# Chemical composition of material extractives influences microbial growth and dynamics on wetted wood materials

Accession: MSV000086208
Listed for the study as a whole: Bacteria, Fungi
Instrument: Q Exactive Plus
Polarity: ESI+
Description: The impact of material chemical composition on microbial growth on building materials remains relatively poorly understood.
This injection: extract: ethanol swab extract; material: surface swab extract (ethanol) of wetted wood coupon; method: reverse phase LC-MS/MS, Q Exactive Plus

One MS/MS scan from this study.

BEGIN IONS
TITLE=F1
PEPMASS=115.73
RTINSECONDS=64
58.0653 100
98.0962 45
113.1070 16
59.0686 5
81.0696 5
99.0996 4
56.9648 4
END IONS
Formula: undetermined. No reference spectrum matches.
